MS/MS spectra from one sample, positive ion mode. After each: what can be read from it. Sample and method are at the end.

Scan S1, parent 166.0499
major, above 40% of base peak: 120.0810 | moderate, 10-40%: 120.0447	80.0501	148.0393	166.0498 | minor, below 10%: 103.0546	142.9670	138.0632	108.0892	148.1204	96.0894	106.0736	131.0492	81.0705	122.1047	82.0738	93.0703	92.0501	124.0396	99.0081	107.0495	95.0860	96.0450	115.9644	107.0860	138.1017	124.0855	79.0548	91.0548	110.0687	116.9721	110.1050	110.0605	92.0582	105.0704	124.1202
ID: Ion formula probably C8H8NO3+. This ion alone may not settle the call. Much of the strong signal is not assigned to this ion. Retention time: 610 s.

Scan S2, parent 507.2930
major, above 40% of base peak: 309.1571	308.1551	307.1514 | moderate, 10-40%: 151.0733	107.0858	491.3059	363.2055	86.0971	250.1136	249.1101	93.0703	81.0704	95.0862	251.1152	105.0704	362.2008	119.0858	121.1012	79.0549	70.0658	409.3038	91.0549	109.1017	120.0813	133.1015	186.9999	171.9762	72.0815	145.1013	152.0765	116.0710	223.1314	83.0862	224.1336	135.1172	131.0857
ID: By mass alone: 145.1013 C11H13+, 135.1172 C10H15+, 133.1015 C10H13+, 131.0857 C10H11+, 121.1012 C9H13+, 120.0813 C8H10N+, 119.0858 C9H11+, 116.0710 C5H10NO2+, 109.1017 C8H13+, 107.0858 C8H11+, 105.0704 C8H9+, 93.0703 C7H9+, 81.0704 C6H9+. Commonly read as 120.0813 (phenylalanine immonium), though other structures fit. Retention time: 622 s.

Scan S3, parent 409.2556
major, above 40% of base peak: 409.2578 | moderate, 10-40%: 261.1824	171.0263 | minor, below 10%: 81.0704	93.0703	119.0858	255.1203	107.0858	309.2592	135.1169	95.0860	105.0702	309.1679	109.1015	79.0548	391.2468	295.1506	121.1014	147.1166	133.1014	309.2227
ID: By mass alone: 119.0858 C9H11+, 107.0858 C8H11+, 93.0703 C7H9+, 81.0704 C6H9+. Candidate ion formulas, none certain: C21H38NaO6+ (90% of fragment height). Retention time: 646 s.

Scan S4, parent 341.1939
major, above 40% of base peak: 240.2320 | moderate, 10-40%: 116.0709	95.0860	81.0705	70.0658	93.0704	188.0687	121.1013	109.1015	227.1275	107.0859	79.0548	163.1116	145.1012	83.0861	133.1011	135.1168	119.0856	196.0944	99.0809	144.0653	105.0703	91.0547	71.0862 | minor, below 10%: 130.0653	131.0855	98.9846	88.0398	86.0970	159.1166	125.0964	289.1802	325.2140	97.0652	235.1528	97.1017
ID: By mass alone: 163.1116 C11H15O+, 159.1166 C12H15+, 145.1012 C11H13+, 135.1168 C10H15+, 133.1011 C10H13+, 131.0855 C10H11+, 130.0653 C9H8N+, 125.0964 C8H13O+, 121.1013 C9H13+, 119.0856 C9H11+, 116.0709 C5H10NO2+, 109.1015 C8H13+, 107.0859 C8H11+, 105.0703 C8H9+, 99.0809 C6H11O+, 97.1017 C7H13+, 97.0652 C6H9O+, 95.0860 C7H11+, 93.0704 C7H9+, 91.0547 C7H7+, 88.0398 C3H6NO2+, 86.0970 C5H12N+, 83.0861 C6H11+, 81.0705 C6H9+, 79.0548 C6H7+. Retention time: 618 s.

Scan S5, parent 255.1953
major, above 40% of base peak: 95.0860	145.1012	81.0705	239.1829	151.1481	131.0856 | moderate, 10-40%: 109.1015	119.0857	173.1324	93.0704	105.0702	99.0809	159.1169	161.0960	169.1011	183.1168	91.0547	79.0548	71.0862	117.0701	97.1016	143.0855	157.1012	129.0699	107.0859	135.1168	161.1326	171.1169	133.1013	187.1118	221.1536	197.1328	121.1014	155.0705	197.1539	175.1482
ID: Ion formula probably C15H27O3+. Retention time: 588 s.
Peak formulas, by exact mass: 71.0862 C5H11+ | 79.0548 C6H7+ | 81.0705 C6H9+ | 91.0547 C7H7+ | 93.0704 C7H9+ | 95.0860 C7H11+ | 97.1016 C7H13+ | 99.0809 C6H11O+ | 105.0702 C8H9+ | 107.0859 C8H11+ | 109.1015 C8H13+ | 117.0701 C9H9+ | 119.0857 C9H11+ | 121.1014 C9H13+ | 129.0699 C10H9+ | 131.0856 C10H11+ | 133.1013 C10H13+ | 135.1168 C10H15+ | 151.1481 C11H19+ | 155.0705 C8H11O3+ | 157.1012 C12H13+ loss of C3H14O3 | 159.1169 C12H15+ loss of C3H12O3 | 161.1326 C12H17+ loss of C3H10O3 | 171.1169 C13H15+ loss of C2H12O3 | 173.1324 C13H17+ loss of C2H10O3 | 175.1482 C13H19+ loss of C2H8O3 | 197.1539 C12H21O2+ loss of C3H6O | 221.1536 C14H21O2+ loss of CH6O

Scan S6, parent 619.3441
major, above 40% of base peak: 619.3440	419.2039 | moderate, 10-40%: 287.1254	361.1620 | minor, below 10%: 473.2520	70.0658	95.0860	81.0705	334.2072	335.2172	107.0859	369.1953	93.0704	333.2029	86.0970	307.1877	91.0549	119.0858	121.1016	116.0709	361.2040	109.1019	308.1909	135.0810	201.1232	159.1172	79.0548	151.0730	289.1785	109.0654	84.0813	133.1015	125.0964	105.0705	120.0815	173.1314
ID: Ion C32H52NaO10+, likely [M+Na]+ of C32H52O10; structure open. Retention time: 626 s.
Peak formulas, by exact mass: 81.0705 C6H9+ | 91.0549 C7H7+ | 93.0704 C7H9+ | 95.0860 C7H11+ | 107.0859 C8H11+ | 119.0858 C9H11+ | 287.1254 C15H20NaO4+ | 307.1877 C16H28NaO4+ | 361.1620 C18H26NaO6+ | 419.2039 C21H32NaO7+ | 473.2520 C25H38NaO7+ | 619.3440 C32H52NaO10+ (precursor)

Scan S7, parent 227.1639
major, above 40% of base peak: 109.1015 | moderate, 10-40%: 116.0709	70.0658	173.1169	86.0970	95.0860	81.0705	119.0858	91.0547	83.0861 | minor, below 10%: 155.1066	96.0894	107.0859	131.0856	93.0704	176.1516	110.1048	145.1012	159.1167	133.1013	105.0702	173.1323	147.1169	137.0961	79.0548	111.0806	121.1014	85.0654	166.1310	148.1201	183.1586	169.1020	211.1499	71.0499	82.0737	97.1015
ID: By mass alone: 155.1066 C9H15O2+, 137.0961 C9H13O+, 121.1014 C9H13+, 111.0806 C7H11O+, 109.1015 C8H13+, 107.0859 C8H11+, 95.0860 C7H11+, 93.0704 C7H9+, 85.0654 C5H9O+, 83.0861 C6H11+, 81.0705 C6H9+, 79.0548 C6H7+. Retention time: 632 s.

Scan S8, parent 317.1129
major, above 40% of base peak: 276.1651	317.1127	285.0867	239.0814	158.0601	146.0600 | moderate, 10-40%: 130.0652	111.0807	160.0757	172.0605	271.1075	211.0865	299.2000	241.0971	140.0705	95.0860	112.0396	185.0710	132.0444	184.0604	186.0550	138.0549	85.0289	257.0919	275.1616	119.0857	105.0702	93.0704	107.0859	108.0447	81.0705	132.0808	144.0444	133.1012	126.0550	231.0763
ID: Ion formula probably C16H17N2O5+. Retention time: 609 s.
Peak formulas, by exact mass: 81.0705 C6H9+ | 85.0289 C4H5O2+ | 93.0704 C7H9+ | 95.0860 C7H11+ | 105.0702 C8H9+ | 107.0859 C8H11+ | 108.0447 C6H6NO+ | 111.0807 C7H11O+ | 112.0396 C5H6NO2+ | 119.0857 C9H11+ | 126.0550 C6H8NO2+ | 130.0652 C9H8N+ | 132.0444 C8H6NO+ | 132.0808 C9H10N+ | 133.1012 C10H13+ | 138.0549 C7H8NO2+ | 140.0705 C7H10NO2+ | 144.0444 C9H6NO+ | 146.0600 C9H8NO+ | 158.0601 C10H8NO+ | 160.0757 C10H10NO+ | 172.0605 C7H10NO4+ | 184.0604 C8H10NO4+ | 185.0710 C11H9N2O+ | 186.0550 C11H8NO2+ | 211.0865 C13H11N2O+ | 231.0763 C12H11N2O3+ loss of C4H6O2 | 239.0814 C14H11N2O2+ loss of C2H6O3 | 241.0971 C14H13N2O2+ loss of C2H4O3 | 257.0919 C14H13N2O3+ loss of C2H4O2 | 271.1075 C15H15N2O3+ loss of CH2O2 | 285.0867 C15H13N2O4+ loss of CH4O | 317.1127 C16H17N2O5+ (precursor)

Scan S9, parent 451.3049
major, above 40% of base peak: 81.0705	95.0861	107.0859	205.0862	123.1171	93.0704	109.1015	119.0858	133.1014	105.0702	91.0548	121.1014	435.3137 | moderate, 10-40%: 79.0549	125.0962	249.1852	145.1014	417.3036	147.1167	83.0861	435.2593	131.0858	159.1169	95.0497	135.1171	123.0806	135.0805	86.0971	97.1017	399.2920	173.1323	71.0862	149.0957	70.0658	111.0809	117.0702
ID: By mass alone: 173.1323 C13H17+, 159.1169 C12H15+, 147.1167 C11H15+, 145.1014 C11H13+, 135.1171 C10H15+, 135.0805 C9H11O+, 133.1014 C10H13+, 131.0858 C10H11+, 125.0962 C8H13O+, 123.1171 C9H15+, 123.0806 C8H11O+, 121.1014 C9H13+, 119.0858 C9H11+, 117.0702 C9H9+, 111.0809 C7H11O+, 109.1015 C8H13+, 107.0859 C8H11+, 105.0702 C8H9+, 97.1017 C7H13+, 95.0861 C7H11+, 95.0497 C6H7O+, 93.0704 C7H9+, 91.0548 C7H7+, 83.0861 C6H11+, 81.0705 C6H9+. Commonly read as 91.0548 (benzyl or tropylium), though other structures fit. Retention time: 646 s.

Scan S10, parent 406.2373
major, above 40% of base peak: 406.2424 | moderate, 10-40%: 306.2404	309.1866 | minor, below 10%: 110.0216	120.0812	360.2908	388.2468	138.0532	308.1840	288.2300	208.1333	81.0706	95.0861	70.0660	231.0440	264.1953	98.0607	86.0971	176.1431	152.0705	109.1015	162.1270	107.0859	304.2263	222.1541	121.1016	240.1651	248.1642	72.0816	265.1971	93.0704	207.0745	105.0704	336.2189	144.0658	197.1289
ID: By mass alone: 152.0705 C8H10NO2+, 144.0658 C6H10NO3+, 121.1016 C9H13+, 120.0812 C8H10N+, 109.1015 C8H13+, 107.0859 C8H11+, 105.0704 C8H9+, 98.0607 C5H8NO+, 95.0861 C7H11+, 93.0704 C7H9+. Commonly read as 120.0812 (phenylalanine immonium), though other structures fit. Retention time: 613 s.

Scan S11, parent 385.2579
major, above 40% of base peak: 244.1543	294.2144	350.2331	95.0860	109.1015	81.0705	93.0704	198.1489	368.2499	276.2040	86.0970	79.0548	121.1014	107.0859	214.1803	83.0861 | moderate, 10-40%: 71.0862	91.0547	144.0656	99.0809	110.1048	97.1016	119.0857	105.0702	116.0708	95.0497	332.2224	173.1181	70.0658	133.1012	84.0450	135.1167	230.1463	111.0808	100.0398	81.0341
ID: By mass alone: 144.0656 C6H10NO3+, 135.1167 C10H15+, 133.1012 C10H13+, 121.1014 C9H13+, 119.0857 C9H11+, 116.0708 C5H10NO2+, 111.0808 C7H11O+, 109.1015 C8H13+, 107.0859 C8H11+, 105.0702 C8H9+, 100.0398 C4H6NO2+, 99.0809 C6H11O+, 97.1016 C7H13+, 95.0860 C7H11+, 95.0497 C6H7O+, 93.0704 C7H9+, 91.0547 C7H7+, 86.0970 C5H12N+, 83.0861 C6H11+, 81.0705 C6H9+, 81.0341 C5H5O+. Commonly read as 91.0547 (benzyl or tropylium), 86.0970 (leucine or isoleucine immonium), though other structures fit. Retention time: 590 s.

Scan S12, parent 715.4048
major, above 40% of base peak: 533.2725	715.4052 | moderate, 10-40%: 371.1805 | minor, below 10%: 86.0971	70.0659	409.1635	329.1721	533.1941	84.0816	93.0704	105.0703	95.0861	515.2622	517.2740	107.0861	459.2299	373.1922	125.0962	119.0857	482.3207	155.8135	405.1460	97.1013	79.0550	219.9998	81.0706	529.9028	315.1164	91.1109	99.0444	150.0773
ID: Ion formula probably C38H60NaO11+. This scan alone may not settle the call. Retention time: 648 s.
Peak formulas, by exact mass: 93.0704 C7H9+ | 95.0861 C7H11+ | 105.0703 C8H9+ | 329.1721 C18H26NaO4+ | 371.1805 C29H23+ | 409.1635 C22H26NaO6+ | 515.2622 C27H40NaO8+ | 533.2725 C27H42NaO9+ | 715.4052 C38H60NaO11+ (precursor)

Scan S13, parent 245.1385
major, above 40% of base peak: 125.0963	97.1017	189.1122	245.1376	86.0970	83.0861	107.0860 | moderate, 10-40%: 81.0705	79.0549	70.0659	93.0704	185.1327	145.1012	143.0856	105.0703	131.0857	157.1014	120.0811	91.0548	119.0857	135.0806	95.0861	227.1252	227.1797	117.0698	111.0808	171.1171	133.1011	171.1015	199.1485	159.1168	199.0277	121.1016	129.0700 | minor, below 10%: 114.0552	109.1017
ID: Mass differences fit C6H10O5 to 83.0861. By mass alone: 171.1015 C9H15O3+, 125.0963 C8H13O+, 121.1016 C9H13+, 120.0811 C8H10N+, 111.0808 C7H11O+, 109.1017 C8H13+, 107.0860 C8H11+, 97.1017 C7H13+, 95.0861 C7H11+, 93.0704 C7H9+, 86.0970 C5H12N+, 83.0861 C6H11+. Commonly read as 120.0811 (phenylalanine immonium), 86.0970 (leucine or isoleucine immonium), though other structures fit. Retention time: 603 s.

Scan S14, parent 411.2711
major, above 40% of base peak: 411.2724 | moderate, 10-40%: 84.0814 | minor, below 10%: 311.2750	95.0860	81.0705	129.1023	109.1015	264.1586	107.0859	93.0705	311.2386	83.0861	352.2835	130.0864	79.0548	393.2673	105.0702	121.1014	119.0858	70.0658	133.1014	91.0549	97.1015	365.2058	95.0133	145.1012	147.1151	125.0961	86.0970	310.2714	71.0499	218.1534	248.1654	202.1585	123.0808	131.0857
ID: By mass alone: 145.1012 C11H13+, 133.1014 C10H13+, 131.0857 C10H11+, 130.0864 C6H12NO2+, 129.1023 C6H13N2O+, 125.0961 C8H13O+, 123.0808 C8H11O+, 121.1014 C9H13+, 119.0858 C9H11+, 109.1015 C8H13+, 107.0859 C8H11+, 105.0702 C8H9+, 97.1015 C7H13+, 95.0860 C7H11+, 95.0133 C5H3O2+, 93.0705 C7H9+, 86.0970 C5H12N+, 84.0814 C5H10N+, 83.0861 C6H11+, 81.0705 C6H9+, 79.0548 C6H7+. Commonly read as 86.0970 (leucine or isoleucine immonium), 84.0814 (lysine or pipecolate immonium), though other structures fit. Retention time: 625 s.

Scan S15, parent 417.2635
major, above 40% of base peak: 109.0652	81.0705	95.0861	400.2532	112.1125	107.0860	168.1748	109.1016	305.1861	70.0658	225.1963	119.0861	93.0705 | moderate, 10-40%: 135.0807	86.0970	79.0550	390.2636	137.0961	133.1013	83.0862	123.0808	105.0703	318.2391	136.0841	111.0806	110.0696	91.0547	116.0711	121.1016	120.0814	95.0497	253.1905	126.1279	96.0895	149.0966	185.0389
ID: By mass alone: 168.1748 C11H22N+, 149.0966 C10H13O+, 137.0961 C9H13O+, 135.0807 C9H11O+, 133.1013 C10H13+, 126.1279 C8H16N+, 123.0808 C8H11O+, 121.1016 C9H13+, 120.0814 C8H10N+, 119.0861 C9H11+, 116.0711 C5H10NO2+, 112.1125 C7H14N+, 111.0806 C7H11O+, 109.1016 C8H13+, 109.0652 C7H9O+, 107.0860 C8H11+, 105.0703 C8H9+, 95.0861 C7H11+, 95.0497 C6H7O+, 93.0705 C7H9+, 91.0547 C7H7+, 86.0970 C5H12N+. Commonly read as 120.0814 (phenylalanine immonium), 91.0547 (benzyl or tropylium), 86.0970 (leucine or isoleucine immonium), though other structures fit. Retention time: 624 s.

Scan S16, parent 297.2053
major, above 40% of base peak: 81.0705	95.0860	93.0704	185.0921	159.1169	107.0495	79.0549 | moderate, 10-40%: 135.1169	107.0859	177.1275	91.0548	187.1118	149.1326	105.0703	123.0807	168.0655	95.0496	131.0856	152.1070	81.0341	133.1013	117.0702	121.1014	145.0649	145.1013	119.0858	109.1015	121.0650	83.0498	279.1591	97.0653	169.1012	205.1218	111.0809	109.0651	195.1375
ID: By mass alone: 149.1326 C11H17+, 135.1169 C10H15+, 133.1013 C10H13+, 123.0807 C8H11O+, 121.1014 C9H13+, 121.0650 C8H9O+, 119.0858 C9H11+, 111.0809 C7H11O+, 109.1015 C8H13+, 109.0651 C7H9O+, 107.0859 C8H11+, 107.0495 C7H7O+, 105.0703 C8H9+, 97.0653 C6H9O+, 95.0860 C7H11+, 95.0496 C6H7O+, 93.0704 C7H9+, 91.0548 C7H7+. Commonly read as 91.0548 (benzyl or tropylium), though other structures fit. Retention time: 588 s.

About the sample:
Sample origin: Streptomyces clavuligerus
Instrument: Q Exactive
Genotype: nocE overexpression
Extract: methanol
Dataset: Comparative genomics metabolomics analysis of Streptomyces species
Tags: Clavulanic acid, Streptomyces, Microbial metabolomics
